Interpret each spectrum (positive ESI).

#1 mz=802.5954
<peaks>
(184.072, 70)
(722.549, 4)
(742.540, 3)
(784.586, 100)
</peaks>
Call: Probably PC 36:2;O, C44H84NO9P, as [M+H]+. This scan alone may not settle the call. Observed at 5.1 min.
Peaks:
m/z 784.586 C44H83NO8P+ (loss of H2O)
m/z 722.549 C42H77NO6P+ (loss of C2H8O3)
m/z 184.072 C9H12O4+•

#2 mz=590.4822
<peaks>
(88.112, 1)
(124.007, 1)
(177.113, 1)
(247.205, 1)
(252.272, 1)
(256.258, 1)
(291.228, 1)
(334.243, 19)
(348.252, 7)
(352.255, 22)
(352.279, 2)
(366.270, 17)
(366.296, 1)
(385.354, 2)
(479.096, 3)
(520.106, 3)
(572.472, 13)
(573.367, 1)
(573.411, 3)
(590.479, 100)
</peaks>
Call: The ion is C33H68NO5S+. This scan alone may not settle the call. Observed at 5.2 min.

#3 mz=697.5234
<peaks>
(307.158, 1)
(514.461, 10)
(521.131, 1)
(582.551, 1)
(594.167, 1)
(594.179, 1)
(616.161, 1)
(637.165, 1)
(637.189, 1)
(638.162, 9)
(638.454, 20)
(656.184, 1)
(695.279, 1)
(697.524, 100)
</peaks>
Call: Ion formula probably C37H75N2NaO6P+. This scan alone may not settle the call. Observed at 5.2 min.
Peaks:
m/z 697.524 precursor
m/z 638.454 C34H66NNaO6P+ (loss of C3H9N)

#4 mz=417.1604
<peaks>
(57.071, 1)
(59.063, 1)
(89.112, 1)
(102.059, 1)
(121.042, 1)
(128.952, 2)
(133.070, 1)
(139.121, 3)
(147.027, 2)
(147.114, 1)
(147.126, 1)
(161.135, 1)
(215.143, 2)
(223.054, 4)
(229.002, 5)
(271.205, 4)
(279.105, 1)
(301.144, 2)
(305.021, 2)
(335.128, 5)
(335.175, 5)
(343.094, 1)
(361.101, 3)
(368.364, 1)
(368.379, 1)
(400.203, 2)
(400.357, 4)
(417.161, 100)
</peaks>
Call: Ion formula probably C19H31O6P2+. This scan alone may not settle the call. Observed at 5.2 min.

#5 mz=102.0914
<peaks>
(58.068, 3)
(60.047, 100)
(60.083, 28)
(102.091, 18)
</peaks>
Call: Ion formula probably C5H12NO+. Much of the strong signal is not assigned to this ion. Observed at 5.3 min.

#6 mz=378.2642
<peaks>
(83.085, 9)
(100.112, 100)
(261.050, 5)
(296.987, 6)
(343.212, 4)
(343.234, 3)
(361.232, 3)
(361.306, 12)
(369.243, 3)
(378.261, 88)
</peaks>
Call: Tentative formulas, best first: C22H36NO4+ 0.61. Under C22H36NO4+: main product ions: 100.112 C6H14N+, 83.085 C6H11+. Observed at 5.3 min.

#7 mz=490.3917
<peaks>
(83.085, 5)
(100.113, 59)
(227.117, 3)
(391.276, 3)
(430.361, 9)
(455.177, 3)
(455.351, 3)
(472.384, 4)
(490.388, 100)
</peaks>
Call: Likely formula C30H51NO4 ([M+H]+, ion C30H52NO4+). Observed at 5.3 min.
Peaks:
m/z 490.388 precursor
m/z 455.351 C30H47O3+ (loss of H2O + NH3)
m/z 100.113 C6H14N+
m/z 83.085 C6H11+

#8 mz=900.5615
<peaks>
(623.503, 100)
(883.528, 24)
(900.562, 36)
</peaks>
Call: Likely formula C47H79O13P ([M+NH4]+, ion C47H83NO13P+). Likely class: Glycerophospholipids. Observed at 5.3 min.

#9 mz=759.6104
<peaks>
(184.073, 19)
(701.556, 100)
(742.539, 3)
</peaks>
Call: Ion formula probably C44H85N2NaO4P+. This scan alone may not settle the call. Observed at 5.4 min.

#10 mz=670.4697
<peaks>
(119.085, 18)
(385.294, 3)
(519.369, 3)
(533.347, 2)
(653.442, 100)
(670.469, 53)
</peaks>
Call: Likely formula C40H60O7 ([M+NH4]+, ion C40H64NO7+). Observed at 5.4 min.
Peaks:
m/z 670.469 precursor
m/z 653.442 C40H61O7+ (loss of NH3)
m/z 119.085 C9H11+
Structure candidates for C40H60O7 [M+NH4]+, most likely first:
CCCCCCCCCCCCCCCCCC(=O)OCC(O)C1OC(c2ccc(C)cc2)OC2COC(c3ccc(C)cc3)OC21: 0.30
CCCCCCCCCCCCCCCCCC(=O)OCC(O)C1OC(c2ccc(C)c(C)c2)OC2COC(c3ccccc3)OC21 (in silico): 0.03
CCCCCCCCCCCCCCCC(=O)OCC(O)C1OC(c2ccc(CC)cc2)OC2COC(c3ccc(CC)cc3)OC21 (in silico): 0.03
not listed: 0.64

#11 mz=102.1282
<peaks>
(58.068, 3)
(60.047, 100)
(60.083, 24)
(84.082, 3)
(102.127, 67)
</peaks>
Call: Ion formula probably C6H16N+. Much of the strong signal is not assigned to this ion. Observed at 5.4 min.

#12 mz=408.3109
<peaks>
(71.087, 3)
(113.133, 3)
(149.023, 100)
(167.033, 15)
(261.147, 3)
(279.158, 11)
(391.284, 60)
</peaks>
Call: Likely formula C24H38O4 ([M+NH4]+, ion C24H42NO4+). Likely class: Benzene and substituted derivatives. Observed at 5.5 min.
Peaks:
m/z 391.284 C24H39O4+ (loss of NH3)
m/z 279.158 C16H23O4+ (loss of C8H19N)
m/z 149.023 C8H5O3+
Structure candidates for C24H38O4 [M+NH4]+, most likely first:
Bis(2-ethylhexyl) terephthalate, CCCCC(CC)COC(=O)c1ccc(C(=O)OCC(CC)CCCC)cc1: 0.30
bis(2-ethylhexyl) benzene-1,3-dicarboxylate, CCCCC(CC)COC(=O)c1cccc(C(=O)OCC(CC)CCCC)c1: 0.09
dioctyl benzene-1,4-dicarboxylate, CCCCCCCCOC(=O)c1ccc(C(=O)OCCCCCCCC)cc1: 0.06
bis(6-methylheptyl) benzene-1,3-dicarboxylate, CC(C)CCCCCOC(=O)c1cccc(C(=O)OCCCCCC(C)C)c1: 0.04
dioctyl benzene-1,3-dicarboxylate, CCCCCCCCOC(=O)c1cccc(C(=O)OCCCCCCCC)c1: 0.04
not listed: 0.47

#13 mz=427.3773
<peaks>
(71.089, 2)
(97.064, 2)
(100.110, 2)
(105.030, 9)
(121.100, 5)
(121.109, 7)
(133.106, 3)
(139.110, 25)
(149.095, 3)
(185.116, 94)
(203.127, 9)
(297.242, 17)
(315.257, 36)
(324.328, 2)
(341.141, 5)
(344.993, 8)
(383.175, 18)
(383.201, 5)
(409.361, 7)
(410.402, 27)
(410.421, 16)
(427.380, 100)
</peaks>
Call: The ion is C26H51O4+. This scan alone may not settle the call. Observed at 5.5 min.

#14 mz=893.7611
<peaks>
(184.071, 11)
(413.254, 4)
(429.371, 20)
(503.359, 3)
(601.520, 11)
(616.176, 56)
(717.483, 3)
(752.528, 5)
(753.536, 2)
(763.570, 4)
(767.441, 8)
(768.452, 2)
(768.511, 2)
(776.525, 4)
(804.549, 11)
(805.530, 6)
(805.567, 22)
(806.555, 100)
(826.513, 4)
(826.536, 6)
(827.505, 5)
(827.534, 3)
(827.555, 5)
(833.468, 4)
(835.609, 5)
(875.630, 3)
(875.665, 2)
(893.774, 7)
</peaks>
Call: Ion formula probably C58H101O6+. This ion alone may not settle the call. Much of the strong signal is not assigned to this ion. Observed at 5.6 min.

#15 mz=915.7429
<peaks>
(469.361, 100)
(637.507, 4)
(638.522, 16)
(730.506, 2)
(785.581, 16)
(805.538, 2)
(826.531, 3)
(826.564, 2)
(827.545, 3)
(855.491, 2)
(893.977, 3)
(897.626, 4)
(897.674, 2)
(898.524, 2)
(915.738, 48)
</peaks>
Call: Ion formula probably C58H100NaO6+. This scan alone may not settle the call. Observed at 5.6 min.

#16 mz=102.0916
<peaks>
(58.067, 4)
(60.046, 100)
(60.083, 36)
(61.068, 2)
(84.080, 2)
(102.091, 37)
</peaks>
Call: Ion formula probably C5H12NO+. Observed at 5.6 min.

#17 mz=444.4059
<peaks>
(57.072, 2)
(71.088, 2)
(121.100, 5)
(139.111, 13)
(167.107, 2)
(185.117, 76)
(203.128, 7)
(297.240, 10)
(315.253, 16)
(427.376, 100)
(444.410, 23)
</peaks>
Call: The ion is C26H54NO4+. This ion alone may not settle the call. Observed at 5.6 min.

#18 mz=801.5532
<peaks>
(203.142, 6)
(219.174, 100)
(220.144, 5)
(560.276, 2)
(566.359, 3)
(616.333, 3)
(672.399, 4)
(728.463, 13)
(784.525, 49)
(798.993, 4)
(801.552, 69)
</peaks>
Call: Tentatively Irganox 3114, CC(C)(C)c1cc(Cn2c(=O)n(Cc3cc(C(C)(C)C)c(O)c(C(C)(C)C)c3)c(=O)n(Cc3cc(C(C)(C)C)c(O)c(C(C)(C)C)c3)c2=O)cc(C(C)(C)C)c1O (C48H69N3O6, [M+NH4]+). Likely class: Benzene and substituted derivatives. Observed at 5.7 min.
Peaks:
m/z 801.552 precursor
m/z 784.525 C48H70N3O6+ (loss of NH3)
m/z 728.463 C44H62N3O6+ (loss of C4H11N)
m/z 220.144 C12H18N3O+
m/z 219.174 C15H23O+
m/z 203.142 C14H19O+
Structure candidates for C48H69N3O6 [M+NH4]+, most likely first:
Irganox 3114, CC(C)(C)c1cc(Cn2c(=O)n(Cc3cc(C(C)(C)C)c(O)c(C(C)(C)C)c3)c(=O)n(Cc3cc(C(C)(C)C)c(O)c(C(C)(C)C)c3)c2=O)cc(C(C)(C)C)c1O: 0.66
not listed: 0.34

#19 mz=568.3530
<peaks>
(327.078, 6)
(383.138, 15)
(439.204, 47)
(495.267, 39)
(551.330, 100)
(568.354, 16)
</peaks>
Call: Likely formula C34H47O4P ([M+NH4]+, ion C34H51NO4P+). Observed at 5.7 min.
Peaks:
m/z 568.354 precursor
m/z 551.330 C34H48O4P+ (loss of NH3)
m/z 495.267 C30H40O4P+ (loss of C4H11N)
m/z 439.204 C26H32O4P+ (loss of C8H19N)
m/z 327.078 C18H16O4P+
Structure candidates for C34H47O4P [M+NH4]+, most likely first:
bis(2,4-ditert-butylphenyl) phenyl phosphate, CC(C)(C)c1ccc(OP(=O)(Oc2ccccc2)Oc2ccc(C(C)(C)C)cc2C(C)(C)C)c(C(C)(C)C)c1: 0.22
CC(C)(C)c1ccc(OP(=O)(Oc2ccc(C(C)(C)C)cc2)Oc2ccc(C(C)(C)C)cc2C(C)(C)C)cc1 (in silico): 0.12
not listed: 0.66

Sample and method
Organism: Mus musculus
Study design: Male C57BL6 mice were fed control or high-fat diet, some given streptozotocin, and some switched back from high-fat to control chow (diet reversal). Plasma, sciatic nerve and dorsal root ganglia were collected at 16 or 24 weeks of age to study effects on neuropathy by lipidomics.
Treatment: control diet
Strain: C57BL/6
Material: plasma
Time: 16 weeks of age
Data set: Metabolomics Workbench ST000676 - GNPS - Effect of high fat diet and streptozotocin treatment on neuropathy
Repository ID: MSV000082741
